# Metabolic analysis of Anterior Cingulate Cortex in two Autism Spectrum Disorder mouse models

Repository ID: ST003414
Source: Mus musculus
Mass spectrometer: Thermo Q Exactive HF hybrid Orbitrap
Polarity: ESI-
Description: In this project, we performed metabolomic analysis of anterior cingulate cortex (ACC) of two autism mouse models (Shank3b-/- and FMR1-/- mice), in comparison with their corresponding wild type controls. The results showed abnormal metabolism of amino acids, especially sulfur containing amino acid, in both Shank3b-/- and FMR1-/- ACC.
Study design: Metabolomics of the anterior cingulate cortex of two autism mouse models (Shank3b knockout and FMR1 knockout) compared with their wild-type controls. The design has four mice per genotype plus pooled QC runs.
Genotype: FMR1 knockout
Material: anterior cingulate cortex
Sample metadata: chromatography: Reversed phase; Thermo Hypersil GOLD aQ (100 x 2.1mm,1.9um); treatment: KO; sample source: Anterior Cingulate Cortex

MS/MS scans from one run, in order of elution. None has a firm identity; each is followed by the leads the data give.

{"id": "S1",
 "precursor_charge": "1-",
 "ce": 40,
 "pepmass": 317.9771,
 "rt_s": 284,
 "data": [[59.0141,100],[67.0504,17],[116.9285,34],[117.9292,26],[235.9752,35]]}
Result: Likely inorganic or metal-containing ion. Estimated probability 0.80.

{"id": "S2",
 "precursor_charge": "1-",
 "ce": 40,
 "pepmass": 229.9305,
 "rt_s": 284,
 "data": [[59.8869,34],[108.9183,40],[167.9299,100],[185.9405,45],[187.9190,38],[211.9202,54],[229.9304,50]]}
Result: Likely inorganic or metal-containing ion. Estimated probability 0.80.

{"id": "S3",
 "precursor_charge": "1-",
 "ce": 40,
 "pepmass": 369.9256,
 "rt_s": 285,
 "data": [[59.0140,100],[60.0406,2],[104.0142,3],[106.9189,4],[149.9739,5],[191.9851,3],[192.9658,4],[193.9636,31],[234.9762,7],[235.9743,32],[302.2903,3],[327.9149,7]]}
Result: Likely inorganic or metal-containing ion. Estimated probability 0.80.

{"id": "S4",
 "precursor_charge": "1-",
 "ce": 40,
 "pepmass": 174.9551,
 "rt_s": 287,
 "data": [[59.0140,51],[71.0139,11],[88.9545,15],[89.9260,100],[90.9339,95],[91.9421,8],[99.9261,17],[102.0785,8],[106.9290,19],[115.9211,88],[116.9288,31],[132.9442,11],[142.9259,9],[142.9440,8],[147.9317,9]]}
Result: Likely inorganic or metal-containing ion. Estimated probability 0.80.

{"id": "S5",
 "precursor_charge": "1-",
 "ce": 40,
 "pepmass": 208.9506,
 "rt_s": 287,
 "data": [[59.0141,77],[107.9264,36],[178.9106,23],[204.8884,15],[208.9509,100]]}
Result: Likely inorganic or metal-containing ion. Estimated probability 0.65.

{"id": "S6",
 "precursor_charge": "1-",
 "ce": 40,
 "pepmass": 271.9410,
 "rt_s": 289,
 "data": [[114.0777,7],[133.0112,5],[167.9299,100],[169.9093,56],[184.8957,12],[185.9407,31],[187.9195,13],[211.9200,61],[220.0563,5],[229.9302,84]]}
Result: Likely inorganic or metal-containing ion. Estimated probability 0.80.

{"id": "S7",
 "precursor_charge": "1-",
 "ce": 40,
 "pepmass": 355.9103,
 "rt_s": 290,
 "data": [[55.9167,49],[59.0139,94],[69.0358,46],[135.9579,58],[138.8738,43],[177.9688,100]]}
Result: Likely inorganic or metal-containing ion. This scan alone may not settle the call. Estimated probability 0.78.

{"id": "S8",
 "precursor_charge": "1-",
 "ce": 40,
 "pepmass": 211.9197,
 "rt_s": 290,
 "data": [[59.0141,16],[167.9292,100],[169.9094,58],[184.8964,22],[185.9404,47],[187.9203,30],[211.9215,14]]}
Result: Likely inorganic or metal-containing ion. Estimated probability 0.80.

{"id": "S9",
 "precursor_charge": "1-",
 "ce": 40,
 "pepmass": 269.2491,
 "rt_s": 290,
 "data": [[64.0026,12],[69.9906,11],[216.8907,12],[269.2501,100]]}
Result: Ion formula C17H33O2-; adduct and structure open.

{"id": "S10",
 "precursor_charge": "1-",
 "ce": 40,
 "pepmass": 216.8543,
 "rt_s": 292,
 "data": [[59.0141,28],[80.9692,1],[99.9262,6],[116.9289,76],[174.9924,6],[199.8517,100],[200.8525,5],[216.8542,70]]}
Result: Likely inorganic or metal-containing ion. Estimated probability 0.80.

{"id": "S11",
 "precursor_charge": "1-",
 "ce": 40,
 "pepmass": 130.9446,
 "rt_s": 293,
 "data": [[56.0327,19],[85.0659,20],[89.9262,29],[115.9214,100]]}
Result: Likely inorganic or metal-containing ion. Estimated probability 0.80.

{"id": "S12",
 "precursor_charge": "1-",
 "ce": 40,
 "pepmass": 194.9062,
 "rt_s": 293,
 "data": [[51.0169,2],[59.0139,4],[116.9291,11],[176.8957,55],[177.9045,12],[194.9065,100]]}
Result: Likely inorganic or metal-containing ion. Estimated probability 0.80.

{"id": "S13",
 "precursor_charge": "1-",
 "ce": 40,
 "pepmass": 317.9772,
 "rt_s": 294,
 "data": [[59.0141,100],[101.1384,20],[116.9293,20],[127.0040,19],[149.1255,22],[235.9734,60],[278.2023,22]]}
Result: Probably not a sample metabolite as such: salt cluster ion, C6H11NO8PNaK-. Estimated probability 0.84.

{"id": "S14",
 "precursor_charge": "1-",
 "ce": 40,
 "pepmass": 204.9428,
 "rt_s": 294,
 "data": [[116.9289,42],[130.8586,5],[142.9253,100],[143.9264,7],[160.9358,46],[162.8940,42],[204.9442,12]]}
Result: Likely inorganic or metal-containing ion. Estimated probability 0.80.

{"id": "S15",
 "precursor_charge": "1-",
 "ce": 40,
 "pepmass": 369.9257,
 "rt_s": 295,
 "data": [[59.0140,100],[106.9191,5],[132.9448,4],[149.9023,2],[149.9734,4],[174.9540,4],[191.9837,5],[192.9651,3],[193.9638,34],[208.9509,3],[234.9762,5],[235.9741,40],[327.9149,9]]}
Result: Likely inorganic or metal-containing ion. Estimated probability 0.80.

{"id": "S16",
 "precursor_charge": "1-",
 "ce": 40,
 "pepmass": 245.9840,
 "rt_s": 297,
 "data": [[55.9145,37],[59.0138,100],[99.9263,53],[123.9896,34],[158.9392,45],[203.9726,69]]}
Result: Likely inorganic or metal-containing ion. Estimated probability 0.80.
